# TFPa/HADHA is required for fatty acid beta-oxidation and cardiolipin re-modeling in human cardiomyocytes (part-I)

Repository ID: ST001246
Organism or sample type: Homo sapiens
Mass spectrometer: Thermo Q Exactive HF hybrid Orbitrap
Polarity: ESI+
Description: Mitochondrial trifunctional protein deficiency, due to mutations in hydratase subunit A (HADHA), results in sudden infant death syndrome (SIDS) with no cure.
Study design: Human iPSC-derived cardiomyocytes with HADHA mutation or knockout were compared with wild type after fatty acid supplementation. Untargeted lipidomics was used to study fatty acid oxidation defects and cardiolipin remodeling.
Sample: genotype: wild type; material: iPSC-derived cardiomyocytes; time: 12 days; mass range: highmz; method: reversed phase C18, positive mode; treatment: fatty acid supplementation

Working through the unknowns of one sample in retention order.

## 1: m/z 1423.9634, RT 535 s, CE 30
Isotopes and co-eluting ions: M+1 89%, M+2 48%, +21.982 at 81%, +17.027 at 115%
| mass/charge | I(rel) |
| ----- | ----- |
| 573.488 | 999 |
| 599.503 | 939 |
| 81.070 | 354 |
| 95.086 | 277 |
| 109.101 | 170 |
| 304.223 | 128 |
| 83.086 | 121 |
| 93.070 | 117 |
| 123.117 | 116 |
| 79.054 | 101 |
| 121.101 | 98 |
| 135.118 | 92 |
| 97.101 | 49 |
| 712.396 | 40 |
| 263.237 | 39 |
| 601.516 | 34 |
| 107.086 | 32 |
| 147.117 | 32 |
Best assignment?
The ion is C79H141O17P2+. Much of the strong signal is not assigned to this ion.

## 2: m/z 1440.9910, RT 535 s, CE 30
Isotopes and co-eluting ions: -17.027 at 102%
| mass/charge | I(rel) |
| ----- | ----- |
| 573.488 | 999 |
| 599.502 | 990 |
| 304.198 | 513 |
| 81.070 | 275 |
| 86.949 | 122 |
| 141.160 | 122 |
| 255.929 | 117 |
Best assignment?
Tentative composition C79H144NO17P2+. Much of the strong signal is not assigned to this ion.

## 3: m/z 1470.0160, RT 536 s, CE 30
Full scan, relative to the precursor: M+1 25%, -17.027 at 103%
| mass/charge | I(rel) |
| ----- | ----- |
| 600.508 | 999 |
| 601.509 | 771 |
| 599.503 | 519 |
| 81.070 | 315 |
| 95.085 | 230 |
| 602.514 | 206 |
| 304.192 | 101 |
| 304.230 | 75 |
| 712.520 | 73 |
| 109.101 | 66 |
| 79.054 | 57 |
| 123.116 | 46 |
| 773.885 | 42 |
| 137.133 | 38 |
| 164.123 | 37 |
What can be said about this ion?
Small ions: 109.101 C8H13+, 95.085 C7H11+, 81.070 C6H9+, 79.054 C6H7+. Formula: undetermined. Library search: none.

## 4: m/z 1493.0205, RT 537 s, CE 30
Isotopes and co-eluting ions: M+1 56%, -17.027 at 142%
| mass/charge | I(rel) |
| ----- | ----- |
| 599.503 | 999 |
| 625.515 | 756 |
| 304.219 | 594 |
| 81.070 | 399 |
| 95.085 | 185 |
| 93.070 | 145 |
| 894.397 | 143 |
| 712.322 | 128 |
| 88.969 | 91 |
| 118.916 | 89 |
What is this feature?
Tentative composition C83H148NO17P2+. Much of the strong signal is not assigned to this ion.

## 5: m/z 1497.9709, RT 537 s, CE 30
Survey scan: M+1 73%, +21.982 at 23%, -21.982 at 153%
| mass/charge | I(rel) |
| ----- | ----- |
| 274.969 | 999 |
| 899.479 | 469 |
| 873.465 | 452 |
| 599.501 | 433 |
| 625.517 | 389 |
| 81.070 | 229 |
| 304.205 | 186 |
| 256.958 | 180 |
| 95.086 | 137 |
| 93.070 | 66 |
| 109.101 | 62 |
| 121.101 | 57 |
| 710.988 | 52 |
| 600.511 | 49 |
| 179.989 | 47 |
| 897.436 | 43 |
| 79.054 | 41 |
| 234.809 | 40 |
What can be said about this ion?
Likely formula C83H144O17P2 ([M+Na]+, ion C83H144NaO17P2+).

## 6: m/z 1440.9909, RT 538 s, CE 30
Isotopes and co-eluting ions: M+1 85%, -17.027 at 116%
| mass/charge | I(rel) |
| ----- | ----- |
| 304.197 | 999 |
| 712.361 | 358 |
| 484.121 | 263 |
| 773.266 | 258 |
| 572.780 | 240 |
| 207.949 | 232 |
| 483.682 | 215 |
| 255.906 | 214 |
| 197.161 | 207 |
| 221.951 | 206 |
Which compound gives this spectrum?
Tentative composition C79H144NO17P2+. This ion alone may not settle the call.

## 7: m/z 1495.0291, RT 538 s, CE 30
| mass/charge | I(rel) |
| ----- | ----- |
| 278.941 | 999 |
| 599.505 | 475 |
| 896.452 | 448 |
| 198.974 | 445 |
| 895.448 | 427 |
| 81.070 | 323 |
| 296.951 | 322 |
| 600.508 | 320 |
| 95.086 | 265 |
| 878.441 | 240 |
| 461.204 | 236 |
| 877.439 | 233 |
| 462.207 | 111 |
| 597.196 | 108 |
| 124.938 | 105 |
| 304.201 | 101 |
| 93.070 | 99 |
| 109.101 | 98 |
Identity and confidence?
Tentative composition C83H148NO17P2+. Likely class: Glycerophospholipids. The selected precursor is its M+2 isotope peak. (p = 0.79) The spectrum may be mixed.

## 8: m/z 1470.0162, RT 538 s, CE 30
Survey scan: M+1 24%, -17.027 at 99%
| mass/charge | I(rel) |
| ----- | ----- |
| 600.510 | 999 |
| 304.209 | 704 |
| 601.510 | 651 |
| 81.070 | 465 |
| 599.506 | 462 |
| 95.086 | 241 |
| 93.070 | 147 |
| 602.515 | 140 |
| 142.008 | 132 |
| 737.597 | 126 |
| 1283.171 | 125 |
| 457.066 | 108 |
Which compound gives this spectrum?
Small ions: 95.086 C7H11+, 93.070 C7H9+, 81.070 C6H9+. Formula: undetermined. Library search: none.

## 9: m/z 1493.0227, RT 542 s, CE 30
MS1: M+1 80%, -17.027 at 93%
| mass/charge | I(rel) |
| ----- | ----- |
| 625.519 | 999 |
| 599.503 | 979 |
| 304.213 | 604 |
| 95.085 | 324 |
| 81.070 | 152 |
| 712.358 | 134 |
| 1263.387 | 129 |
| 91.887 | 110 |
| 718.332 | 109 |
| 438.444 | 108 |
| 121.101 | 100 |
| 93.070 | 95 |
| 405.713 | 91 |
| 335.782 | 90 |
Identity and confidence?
Tentative composition C83H148NO17P2+. Much of the strong signal is not assigned to this ion.

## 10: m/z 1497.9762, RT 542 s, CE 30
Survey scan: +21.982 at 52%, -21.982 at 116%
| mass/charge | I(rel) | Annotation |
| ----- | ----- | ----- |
| 274.969 | 999 | C3H10NaO9P2+ |
| 899.480 | 590 |  |
| 873.463 | 487 |  |
| 599.505 | 455 |  |
| 625.518 | 364 |  |
| 81.070 | 212 | C6H9+ |
| 95.085 | 207 | C7H11+ |
| 256.959 | 192 | C3H8NaO8P2+ |
| 93.070 | 168 | C7H9+ |
| 1497.987 | 161 | C83H144NaO17P2+ precursor |
| 304.208 | 121 |  |
| 176.993 | 103 | C3H7NaO5P+ |
| 79.054 | 91 | C6H7+ |
| 109.101 | 52 | C8H13+ |
| 195.002 | 51 | C3H9NaO6P+ |
| 107.085 | 47 | C8H11+ |
| 121.100 | 41 | C9H13+ |
| 91.054 | 31 |  |
Identity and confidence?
Likely formula C83H144O17P2 ([M+Na]+, ion C83H144NaO17P2+). Likely class: Glycerophospholipids. (p = 0.74)

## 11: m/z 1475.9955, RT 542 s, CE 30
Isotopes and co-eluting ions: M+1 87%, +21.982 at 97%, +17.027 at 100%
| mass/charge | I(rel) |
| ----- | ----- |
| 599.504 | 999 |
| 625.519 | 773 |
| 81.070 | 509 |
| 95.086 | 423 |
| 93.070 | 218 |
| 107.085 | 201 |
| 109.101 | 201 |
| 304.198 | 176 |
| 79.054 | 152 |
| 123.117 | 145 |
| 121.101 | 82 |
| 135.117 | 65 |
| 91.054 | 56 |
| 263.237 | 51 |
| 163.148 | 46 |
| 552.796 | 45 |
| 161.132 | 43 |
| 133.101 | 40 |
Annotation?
Tentative composition C83H145O17P2+.

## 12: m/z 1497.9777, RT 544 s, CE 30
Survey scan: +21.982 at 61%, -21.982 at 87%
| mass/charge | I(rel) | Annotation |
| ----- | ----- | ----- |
| 274.969 | 999 | C3H10NaO9P2+ |
| 873.466 | 359 |  |
| 599.500 | 343 |  |
| 625.518 | 339 |  |
| 899.488 | 320 |  |
| 81.070 | 215 | C6H9+ |
| 304.218 | 206 | C23H28+• |
| 95.085 | 174 | C7H11+ |
| 1497.975 | 159 | C83H144NaO17P2+ precursor |
| 256.959 | 156 | C3H8NaO8P2+ |
| 93.070 | 68 | C7H9+ |
| 176.992 | 64 | C3H7NaO5P+ |
| 712.294 | 60 |  |
| 109.100 | 48 | C8H13+ |
| 195.004 | 47 |  |
| 835.428 | 42 |  |
| 105.070 | 41 | C8H9+ |
| 274.821 | 40 |  |
Annotation?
Likely formula C83H144O17P2 ([M+Na]+, ion C83H144NaO17P2+). Likely class: Glycerophospholipids. (p = 0.73)

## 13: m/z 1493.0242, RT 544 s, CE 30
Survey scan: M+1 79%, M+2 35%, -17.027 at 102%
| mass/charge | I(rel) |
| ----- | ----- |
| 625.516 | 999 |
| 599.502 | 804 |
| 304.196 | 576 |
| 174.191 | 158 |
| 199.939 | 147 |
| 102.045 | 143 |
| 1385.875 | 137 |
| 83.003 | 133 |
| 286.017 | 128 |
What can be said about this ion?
Tentative composition C83H148NO17P2+. Much of the strong signal is not assigned to this ion.

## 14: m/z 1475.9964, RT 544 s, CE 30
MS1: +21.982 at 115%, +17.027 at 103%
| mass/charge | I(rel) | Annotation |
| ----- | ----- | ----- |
| 599.503 | 999 |  |
| 625.518 | 985 |  |
| 81.070 | 774 | C6H9+ |
| 304.207 | 630 |  |
| 95.086 | 586 | C7H11+ |
| 109.101 | 212 | C8H13+ |
| 93.070 | 212 | C7H9+ |
| 79.054 | 130 | C6H7+ |
| 91.054 | 118 | C7H7+ |
| 341.654 | 104 |  |
| 459.384 | 101 | C30H51O3+ |
| 337.021 | 99 |  |
| 107.085 | 95 | C8H11+ |
| 121.102 | 92 | C9H13+ |
| 105.001 | 91 |  |
| 83.080 | 90 |  |
Identity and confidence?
Tentative composition C83H145O17P2+. (p = 0.56)

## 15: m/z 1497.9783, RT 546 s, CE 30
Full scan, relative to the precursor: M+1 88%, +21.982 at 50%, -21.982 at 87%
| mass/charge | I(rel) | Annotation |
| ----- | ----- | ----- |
| 274.969 | 999 | C3H10NaO9P2+ |
| 81.070 | 269 | C6H9+ |
| 875.471 | 224 |  |
| 897.457 | 202 |  |
| 899.472 | 202 |  |
| 256.958 | 185 | C3H8NaO8P2+ |
| 873.455 | 181 |  |
| 304.195 | 177 |  |
| 95.086 | 175 | C7H11+ |
| 599.499 | 172 |  |
| 601.519 | 170 |  |
| 623.500 | 166 |  |
| 176.993 | 87 | C3H7NaO5P+ |
| 625.518 | 85 |  |
| 337.273 | 67 | C21H37O3+ |
| 93.070 | 59 | C7H9+ |
| 83.085 | 56 | C6H11+ |
| 712.366 | 54 |  |
What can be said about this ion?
Tentative composition C83H144NaO17P2+. (p = 0.55)

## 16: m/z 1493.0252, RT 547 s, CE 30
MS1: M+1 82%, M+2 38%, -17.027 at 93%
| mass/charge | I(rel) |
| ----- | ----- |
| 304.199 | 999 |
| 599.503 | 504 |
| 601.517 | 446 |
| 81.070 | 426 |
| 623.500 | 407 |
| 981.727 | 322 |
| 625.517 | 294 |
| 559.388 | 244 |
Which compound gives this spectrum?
Tentative composition C83H148NO17P2+. A better scan would help confirm this. Much of the strong signal is not assigned to this ion.

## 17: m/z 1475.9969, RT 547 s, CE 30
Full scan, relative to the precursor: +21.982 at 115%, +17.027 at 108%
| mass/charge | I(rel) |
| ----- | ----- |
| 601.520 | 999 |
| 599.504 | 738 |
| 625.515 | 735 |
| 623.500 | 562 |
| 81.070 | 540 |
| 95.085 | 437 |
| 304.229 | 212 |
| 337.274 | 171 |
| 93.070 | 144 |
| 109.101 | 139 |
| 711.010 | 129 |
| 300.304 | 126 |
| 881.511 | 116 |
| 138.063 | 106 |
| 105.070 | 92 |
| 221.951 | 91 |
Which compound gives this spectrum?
Tentative composition C83H145O17P2+. A better scan would help confirm this. Much of the strong signal is not assigned to this ion.

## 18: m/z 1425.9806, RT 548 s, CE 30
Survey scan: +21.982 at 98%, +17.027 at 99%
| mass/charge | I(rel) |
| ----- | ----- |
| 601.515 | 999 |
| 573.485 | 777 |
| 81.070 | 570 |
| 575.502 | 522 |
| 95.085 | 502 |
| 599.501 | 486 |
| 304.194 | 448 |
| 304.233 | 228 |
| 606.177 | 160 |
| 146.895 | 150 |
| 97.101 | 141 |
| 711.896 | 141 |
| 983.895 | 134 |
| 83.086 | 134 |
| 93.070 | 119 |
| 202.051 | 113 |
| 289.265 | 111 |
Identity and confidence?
Tentative composition C79H143O17P2+. This ion alone may not settle the call. Much of the strong signal is not assigned to this ion.

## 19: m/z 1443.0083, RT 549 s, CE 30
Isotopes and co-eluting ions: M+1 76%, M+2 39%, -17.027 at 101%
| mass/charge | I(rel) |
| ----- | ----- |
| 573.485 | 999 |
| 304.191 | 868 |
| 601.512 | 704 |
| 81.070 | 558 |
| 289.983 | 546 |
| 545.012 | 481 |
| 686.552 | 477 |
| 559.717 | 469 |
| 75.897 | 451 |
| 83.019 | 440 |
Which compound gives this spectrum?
Tentative composition C79H146NO17P2+. Much of the strong signal is not assigned to this ion.

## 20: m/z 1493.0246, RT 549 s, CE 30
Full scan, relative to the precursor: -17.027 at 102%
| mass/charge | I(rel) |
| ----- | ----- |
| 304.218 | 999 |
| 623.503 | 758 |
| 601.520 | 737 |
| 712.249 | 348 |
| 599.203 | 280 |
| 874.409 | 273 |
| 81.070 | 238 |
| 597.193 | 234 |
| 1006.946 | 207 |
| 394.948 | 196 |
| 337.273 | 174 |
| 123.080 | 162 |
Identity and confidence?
Tentative composition C83H148NO17P2+.

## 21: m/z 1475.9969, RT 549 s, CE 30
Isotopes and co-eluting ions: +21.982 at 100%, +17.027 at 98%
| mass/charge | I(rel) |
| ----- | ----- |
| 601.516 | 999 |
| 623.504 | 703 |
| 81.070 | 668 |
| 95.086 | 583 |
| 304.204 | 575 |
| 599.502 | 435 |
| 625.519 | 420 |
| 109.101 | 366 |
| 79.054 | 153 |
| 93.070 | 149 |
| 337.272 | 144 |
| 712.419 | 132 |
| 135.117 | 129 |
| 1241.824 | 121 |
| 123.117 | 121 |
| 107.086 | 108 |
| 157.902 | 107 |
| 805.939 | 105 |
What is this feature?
Tentative composition C83H145O17P2+. A better scan would help confirm this.

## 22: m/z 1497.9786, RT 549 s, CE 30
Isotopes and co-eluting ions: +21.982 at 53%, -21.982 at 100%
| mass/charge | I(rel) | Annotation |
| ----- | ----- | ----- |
| 274.969 | 999 | C3H10NaO9P2+ |
| 897.470 | 301 |  |
| 601.516 | 295 |  |
| 875.489 | 285 |  |
| 81.070 | 234 | C6H9+ |
| 256.958 | 173 | C3H8NaO8P2+ |
| 623.498 | 151 |  |
| 1497.973 | 123 | C83H144NaO17P2+ precursor |
| 304.222 | 120 |  |
| 176.993 | 114 | C3H7NaO5P+ |
| 599.512 | 101 |  |
| 95.086 | 72 | C7H11+ |
| 625.518 | 62 |  |
| 899.476 | 61 |  |
| 91.054 | 53 | C7H7+ |
| 79.054 | 53 | C6H7+ |
| 107.085 | 51 | C8H11+ |
| 121.101 | 42 | C9H13+ |
Identity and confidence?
Tentative composition C83H144NaO17P2+. (p = 0.55)

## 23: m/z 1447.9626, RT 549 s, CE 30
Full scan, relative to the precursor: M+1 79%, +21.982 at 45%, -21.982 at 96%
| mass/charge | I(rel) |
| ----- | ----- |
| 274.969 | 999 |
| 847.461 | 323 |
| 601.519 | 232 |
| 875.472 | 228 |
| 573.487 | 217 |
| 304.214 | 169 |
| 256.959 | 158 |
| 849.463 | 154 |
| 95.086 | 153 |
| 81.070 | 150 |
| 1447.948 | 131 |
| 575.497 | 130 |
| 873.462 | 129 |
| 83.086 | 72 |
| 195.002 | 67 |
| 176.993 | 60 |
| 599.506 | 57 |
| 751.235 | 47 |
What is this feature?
Tentative composition C79H142NaO17P2+.

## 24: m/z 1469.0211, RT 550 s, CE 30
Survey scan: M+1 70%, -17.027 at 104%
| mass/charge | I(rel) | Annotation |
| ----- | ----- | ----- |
| 304.213 | 999 | C15H30NO5+ |
| 599.501 | 862 |  |
| 601.517 | 728 |  |
| 81.070 | 345 | C6H9+ |
| 95.085 | 285 | C7H11+ |
| 712.623 | 262 |  |
| 113.001 | 185 | CH6O4P+ |
| 121.101 | 179 | C9H13+ |
Annotation?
Tentative composition C81H148NO17P2+. (p = 0.54)

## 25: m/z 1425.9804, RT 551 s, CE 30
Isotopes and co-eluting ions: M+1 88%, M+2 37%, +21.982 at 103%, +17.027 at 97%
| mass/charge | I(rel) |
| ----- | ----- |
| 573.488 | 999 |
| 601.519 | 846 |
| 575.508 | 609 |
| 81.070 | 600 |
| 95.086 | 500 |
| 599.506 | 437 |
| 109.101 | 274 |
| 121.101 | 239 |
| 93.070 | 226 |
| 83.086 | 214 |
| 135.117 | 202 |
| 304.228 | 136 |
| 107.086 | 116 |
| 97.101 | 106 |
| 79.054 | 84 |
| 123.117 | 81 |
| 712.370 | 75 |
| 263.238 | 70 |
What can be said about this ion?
The ion is C79H143O17P2+. Much of the strong signal is not assigned to this ion.
